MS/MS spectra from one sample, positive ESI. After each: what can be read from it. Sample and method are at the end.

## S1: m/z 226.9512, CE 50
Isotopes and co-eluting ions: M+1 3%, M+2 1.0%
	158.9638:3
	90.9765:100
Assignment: Probably not a sample metabolite as such: salt cluster ion, C3H3O6Na4+. Confidence 0.97. tR 506 s.

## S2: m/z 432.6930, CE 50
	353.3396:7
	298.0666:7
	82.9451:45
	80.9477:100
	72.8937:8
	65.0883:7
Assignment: Reads as inorganic or metal-containing ion. Confidence 0.65. tR 507 s.

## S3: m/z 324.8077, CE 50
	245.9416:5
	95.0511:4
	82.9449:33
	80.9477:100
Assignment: Reads as inorganic or metal-containing ion. Confidence 0.65. tR 507 s.

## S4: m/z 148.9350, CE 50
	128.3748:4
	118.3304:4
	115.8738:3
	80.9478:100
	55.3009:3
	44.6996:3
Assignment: Probably not a sample metabolite as such: salt cluster ion, CHO2ClNa3+. A better scan would help confirm this. Confidence 0.95. tR 507 s.

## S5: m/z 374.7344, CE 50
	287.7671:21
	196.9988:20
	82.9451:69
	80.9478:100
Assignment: Reads as inorganic or metal-containing ion. Confidence 0.65. tR 507 s.

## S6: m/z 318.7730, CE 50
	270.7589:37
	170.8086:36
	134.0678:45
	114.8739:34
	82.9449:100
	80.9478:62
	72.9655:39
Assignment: Reads as inorganic or metal-containing ion. Confidence 0.65. tR 507 s.

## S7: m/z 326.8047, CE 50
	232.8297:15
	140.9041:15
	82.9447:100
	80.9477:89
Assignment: Reads as inorganic or metal-containing ion. Confidence 0.65. tR 507 s.

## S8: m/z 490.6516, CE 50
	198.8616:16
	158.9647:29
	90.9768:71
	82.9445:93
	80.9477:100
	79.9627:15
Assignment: Reads as inorganic or metal-containing ion. Confidence 0.80. tR 507 s.

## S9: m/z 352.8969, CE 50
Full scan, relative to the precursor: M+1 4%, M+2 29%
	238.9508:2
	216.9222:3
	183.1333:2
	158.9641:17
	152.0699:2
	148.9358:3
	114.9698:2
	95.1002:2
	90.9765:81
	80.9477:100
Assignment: Reads as inorganic or metal-containing ion. Confidence 0.80. tR 507 s.

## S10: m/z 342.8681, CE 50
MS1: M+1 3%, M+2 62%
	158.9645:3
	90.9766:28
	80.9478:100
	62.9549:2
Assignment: Reads as inorganic or metal-containing ion. Confidence 0.80. tR 507 s.

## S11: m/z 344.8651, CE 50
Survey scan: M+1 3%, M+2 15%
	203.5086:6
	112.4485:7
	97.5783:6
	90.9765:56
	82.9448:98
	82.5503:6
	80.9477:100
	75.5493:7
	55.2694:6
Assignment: Reads as inorganic or metal-containing ion. Confidence 0.80. tR 508 s.

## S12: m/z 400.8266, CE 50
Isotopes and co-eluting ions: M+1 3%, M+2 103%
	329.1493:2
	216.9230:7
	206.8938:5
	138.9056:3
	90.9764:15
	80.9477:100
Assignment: Reads as inorganic or metal-containing ion. Confidence 0.80. tR 508 s.

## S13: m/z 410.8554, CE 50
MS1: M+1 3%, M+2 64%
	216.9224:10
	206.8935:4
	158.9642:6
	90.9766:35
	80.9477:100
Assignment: Reads as inorganic or metal-containing ion. Confidence 0.80. tR 508 s.

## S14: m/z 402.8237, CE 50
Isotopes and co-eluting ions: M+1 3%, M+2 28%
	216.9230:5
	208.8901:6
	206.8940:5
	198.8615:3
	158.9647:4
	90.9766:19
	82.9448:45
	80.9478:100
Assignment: Reads as inorganic or metal-containing ion. Confidence 0.80. tR 508 s.

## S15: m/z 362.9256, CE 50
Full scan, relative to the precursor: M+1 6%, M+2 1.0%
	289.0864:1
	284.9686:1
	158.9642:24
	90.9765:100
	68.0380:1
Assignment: Reads as inorganic or metal-containing ion. Confidence 0.65. tR 508 s.

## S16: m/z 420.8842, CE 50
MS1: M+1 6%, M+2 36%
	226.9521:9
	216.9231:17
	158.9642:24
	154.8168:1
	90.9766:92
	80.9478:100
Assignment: Reads as inorganic or metal-containing ion. Confidence 0.80. tR 508 s.

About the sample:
MS platform: Thermo Orbitrap Exploris 240
Run type: pooled QC
Sample: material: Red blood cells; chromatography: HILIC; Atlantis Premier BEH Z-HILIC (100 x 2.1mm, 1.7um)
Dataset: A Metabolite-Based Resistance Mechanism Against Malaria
